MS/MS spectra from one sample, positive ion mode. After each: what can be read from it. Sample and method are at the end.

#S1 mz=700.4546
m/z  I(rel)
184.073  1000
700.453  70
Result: Likely the lipid PS 31:2 (C37H68NO10P, [M+H-H2O]+). This scan alone may not settle the call. RT 250 s. CE 30.
Peak assignments: m/z 700.453 C37H67NO9P+ precursor; m/z 184.073 C5H15NO4P+

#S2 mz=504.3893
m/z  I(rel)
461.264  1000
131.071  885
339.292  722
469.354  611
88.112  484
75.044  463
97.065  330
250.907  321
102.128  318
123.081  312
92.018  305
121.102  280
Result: The ion is C27H54NO7+. RT 253 s. CE 30.
Peak assignments: m/z 339.292 C24H37N+•; m/z 131.071 C6H11O3+; m/z 123.081 C8H11O+; m/z 97.065 C6H9O+; m/z 75.044 C3H7O2+

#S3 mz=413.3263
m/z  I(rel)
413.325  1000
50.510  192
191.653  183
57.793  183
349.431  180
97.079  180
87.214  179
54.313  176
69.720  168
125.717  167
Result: Best ion formula, uncertain: C24H45O5+. This scan alone may not settle the call. Much of the strong signal is not assigned to this ion. The spectrum may be mixed. RT 251 s. CE 30.

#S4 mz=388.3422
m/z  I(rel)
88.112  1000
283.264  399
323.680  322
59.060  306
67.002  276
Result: The ion is C22H46NO4+. This scan alone may not settle the call. The spectrum may be mixed. RT 255 s. CE 30.
Ranked candidates for C22H45NO4 [M+H]+: 2-[bis(2-hydroxyethyl)amino]ethyl hexadecanoate, CCCCCCCCCCCCCCCC(=O)OCCN(CCO)CCO 0.13; none of these 0.87
Peak assignments: m/z 88.112 C5H14N+; m/z 67.002 H3O4+

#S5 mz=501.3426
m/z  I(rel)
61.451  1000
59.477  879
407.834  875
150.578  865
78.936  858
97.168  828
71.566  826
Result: The ion is C27H49O8+. This scan alone may not settle the call. Much of the strong signal is not assigned to this ion. The spectrum may be mixed. RT 251 s. CE 30.

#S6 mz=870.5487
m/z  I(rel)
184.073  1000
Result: Best ion formula, uncertain: C46H81NO12P+. RT 254 s. CE 30.
Ranked candidates for C46H81NO12P [M+H]+: CCCCCC(O)C=CC1C(=O)CC(O)C1CCCCCCC(=O)OCC(COP(=O)(O)OCC[N+](C)(C)C)OC(=O)CCCCCCCCc1oc(CCC)c(C)c1C 0.06; CCCCCC(O)C=CC1C(=O)CC(O)C1CCCCCCC(=O)OC(COC(=O)CCCCCCCCc1oc(CCC)c(C)c1C)COP(=O)(O)OCC[N+](C)(C)C 0.06; none of these 0.88
Peak assignments: m/z 184.073 C5H15NO4P+

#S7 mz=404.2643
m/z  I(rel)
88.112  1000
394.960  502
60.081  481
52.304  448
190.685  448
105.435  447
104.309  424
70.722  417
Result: Best ion formula, uncertain: C20H38NO7+. This scan alone may not settle the call. Much of the strong signal is not assigned to this ion. The spectrum may be mixed. RT 252 s. CE 30.

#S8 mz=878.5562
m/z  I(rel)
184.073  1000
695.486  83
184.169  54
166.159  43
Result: Best ion formula, uncertain: C48H81NO11P+. RT 254 s. CE 30.
Peak assignments: m/z 184.169 C11H22NO+; m/z 184.073 C5H15NO4P+; m/z 166.159 C11H20N+

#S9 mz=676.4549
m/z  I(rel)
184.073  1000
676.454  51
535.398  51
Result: Best ion formula, uncertain: C35H67NO9P+. RT 251 s. CE 30.
Peak assignments: m/z 676.454 C35H67NO9P+ precursor; m/z 535.398 C32H55O6+; m/z 184.073 C5H15NO4P+

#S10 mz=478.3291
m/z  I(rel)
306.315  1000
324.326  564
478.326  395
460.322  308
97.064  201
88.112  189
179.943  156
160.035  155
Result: Likely the lipid LPE O-19:2 (C24H48NO6P, [M+H]+). RT 255 s. CE 30.
Peak assignments: m/z 478.326 C24H49NO6P+ precursor; m/z 324.326 C21H42NO+; m/z 306.315 C21H40N+; m/z 97.064 C6H9O+; m/z 88.112 C5H14N+

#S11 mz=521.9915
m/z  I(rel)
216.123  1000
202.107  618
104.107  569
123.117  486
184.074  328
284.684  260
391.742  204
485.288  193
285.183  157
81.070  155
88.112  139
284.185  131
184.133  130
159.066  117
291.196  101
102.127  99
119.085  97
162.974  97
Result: By mass alone: 159.066 C8H7N4+, 123.117 C9H15+, 119.085 C9H11+, 104.107 C5H14NO+, 102.127 C6H16N+, 88.112 C5H14N+, 81.070 C6H9+. The spectrum may be mixed. RT 253 s. CE 30.

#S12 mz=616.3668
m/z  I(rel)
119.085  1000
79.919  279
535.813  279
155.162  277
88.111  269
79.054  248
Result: By mass alone: 119.085 C9H11+, 88.111 C5H14N+, 79.054 C6H7+. RT 254 s. CE 30.

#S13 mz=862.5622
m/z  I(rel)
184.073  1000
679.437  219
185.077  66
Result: Best ion formula, uncertain: C48H81NO10P+. Class: Glycerophospholipids. The spectrum may be mixed. RT 255 s. CE 30.
Ranked candidates for C48H80NO10P [M+H]+: CCCCCC=CCC=CCC=CC=CC(=O)CCCC(=O)OC(COC(=O)CCCCCCCCc1oc(CCCCC)c(C)c1C)COP(=O)([O-])OCC[N+](C)(C)C 0.04; CCCCCC=CCC=CCC=CC=CC(=O)CCCC(=O)OC(COC(=O)CCCCCCCCCCc1oc(CCC)c(C)c1C)COP(=O)([O-])OCC[N+](C)(C)C 0.04; CCC=CC(O)CC=CC=CCC=CCC=CCCCC(=O)OC(COC(=O)CCCCCCCCc1oc(CCCCC)c(C)c1C)COP(=O)([O-])OCC[N+](C)(C)C 0.03; CCCCCC=CCC=CCC=CC=CC(=O)CCCC(=O)OCC(COP(=O)([O-])OCC[N+](C)(C)C)OC(=O)CCCCCCCCc1oc(CCCCC)c(C)c1C 0.03; none of these 0.86
Peak assignments: m/z 184.073 C5H15NO4P+

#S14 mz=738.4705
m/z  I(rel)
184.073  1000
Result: Best ion formula, uncertain: C40H69NO9P+. Another ion of the same compound would help confirm this. RT 252 s. CE 30.
Peak assignments: m/z 184.073 C5H15NO4P+

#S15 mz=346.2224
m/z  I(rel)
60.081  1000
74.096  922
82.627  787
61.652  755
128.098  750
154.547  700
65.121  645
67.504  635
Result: Best ion formula, uncertain: C17H32NO6+. This scan alone may not settle the call. Much of the strong signal is not assigned to this ion. RT 251 s. CE 30.

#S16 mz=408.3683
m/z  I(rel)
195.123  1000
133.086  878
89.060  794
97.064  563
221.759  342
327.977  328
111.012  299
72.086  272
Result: Ion C22H50NO5+, likely [M+NH4]+ of C22H46O5; structure open. Class: Organooxygen compounds. The spectrum may be mixed. RT 254 s. CE 30.
Ranked candidates for C22H46O5 [M+NH4]+: 2-[2-[2-(2-tetradecoxyethoxy)ethoxy]ethoxy]ethanol, CCCCCCCCCCCCCCOCCOCCOCCOCCO 0.29; CCCCCCCCCCCCC(C)OCCOCCOCCOCCO (in silico) 0.03; none of these 0.68
Peak assignments: m/z 195.123 C8H19O5+; m/z 97.064 C6H9O+

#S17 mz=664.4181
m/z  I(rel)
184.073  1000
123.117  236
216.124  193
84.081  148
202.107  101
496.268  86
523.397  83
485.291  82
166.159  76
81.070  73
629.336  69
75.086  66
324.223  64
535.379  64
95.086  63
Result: Best ion formula, uncertain: C33H63NO10P+. Another ion of the same compound would help confirm this. The spectrum may be mixed. RT 255 s. CE 30.
Peak assignments: m/z 523.397 C31H55O6+; m/z 202.107 C9H16NO4+; m/z 184.073 C5H15NO4P+; m/z 166.159 C11H20N+; m/z 123.117 C9H15+; m/z 95.086 C7H11+; m/z 84.081 C5H10N+; m/z 81.070 C6H9+

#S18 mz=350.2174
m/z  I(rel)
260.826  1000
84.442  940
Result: Best ion formula, uncertain: C16H32NO7+. Another ion of the same compound would help confirm this. Much of the strong signal is not assigned to this ion. RT 255 s. CE 30.

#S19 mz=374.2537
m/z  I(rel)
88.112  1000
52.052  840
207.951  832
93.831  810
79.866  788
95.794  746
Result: Best ion formula, uncertain: C19H36NO6+. This scan alone may not settle the call. Much of the strong signal is not assigned to this ion. The spectrum may be mixed. RT 253 s. CE 30.

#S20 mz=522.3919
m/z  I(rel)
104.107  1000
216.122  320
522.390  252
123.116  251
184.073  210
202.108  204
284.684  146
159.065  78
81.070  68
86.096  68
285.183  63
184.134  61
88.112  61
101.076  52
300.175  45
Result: Likely the lipid LPC O-19:1 (C27H56NO6P, [M+H]+). The spectrum may be mixed. RT 251 s. CE 30.
Peak assignments: m/z 522.390 C27H57NO6P+ precursor; m/z 285.183 C12H30O5P+; m/z 184.134 C10H18NO2+; m/z 184.073 C5H15NO4P+; m/z 123.116 C9H15+; m/z 104.107 C5H14NO+; m/z 88.112 C5H14N+; m/z 86.096 C5H12N+; m/z 81.070 C6H9+

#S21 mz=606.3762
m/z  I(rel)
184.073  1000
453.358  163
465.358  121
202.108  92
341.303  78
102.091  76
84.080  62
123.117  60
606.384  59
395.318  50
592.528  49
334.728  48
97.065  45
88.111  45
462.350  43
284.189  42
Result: Best ion formula, uncertain: C30H57NO9P+. The call may need more than this one scan. The spectrum may be mixed. RT 254 s. CE 30.
Peak assignments: m/z 465.358 C28H49O5+; m/z 202.108 C9H16NO4+; m/z 184.073 C5H15NO4P+; m/z 123.117 C9H15+; m/z 102.091 C5H12NO+; m/z 97.065 C6H9O+; m/z 88.111 C5H14N+; m/z 84.080 C5H10N+

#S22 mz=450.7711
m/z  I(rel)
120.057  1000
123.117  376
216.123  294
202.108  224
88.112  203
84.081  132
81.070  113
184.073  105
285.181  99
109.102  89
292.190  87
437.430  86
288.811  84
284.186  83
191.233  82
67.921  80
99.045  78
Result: By mass alone: 123.117 C9H15+, 88.112 C5H14N+, 84.081 C5H10N+, 81.070 C6H9+. The spectrum may be mixed. RT 251 s. CE 30.

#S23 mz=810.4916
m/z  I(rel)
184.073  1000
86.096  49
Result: Tentatively the lipid PS 37:6;O (C43H72NO11P, [M+H]+). The spectrum may be mixed. RT 254 s. CE 30.
Peak assignments: m/z 184.073 C5H15NO4P+; m/z 86.096 C5H12N+

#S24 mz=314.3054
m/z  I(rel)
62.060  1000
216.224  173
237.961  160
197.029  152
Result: Tentatively Heptadecanoyl Ethanolamide, CCCCCCCCCCCCCCCCC(=O)NCCO or a related isomer (C19H39NO2, [M+H]+). RT 254 s. CE 30.
Peak assignments: m/z 62.060 C2H8NO+

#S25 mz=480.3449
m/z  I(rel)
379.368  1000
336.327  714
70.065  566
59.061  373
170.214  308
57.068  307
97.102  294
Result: The ion is C24H51NO6P+. This scan alone may not settle the call. The spectrum may be mixed. RT 253 s. CE 30.

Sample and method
Organism: Caenorhabditis elegans
Mass spectrometer: Thermo Orbitrap ID-X Tribrid
Method: positive mode lipidomics, C18
Medium: NGM plates with OP50, 51 mM NaCl
Material: whole worms (day 1 adults)
Genotype: wild type
Time: day 1 adult
Run details: sample source: C.Elegans tissue
Dataset: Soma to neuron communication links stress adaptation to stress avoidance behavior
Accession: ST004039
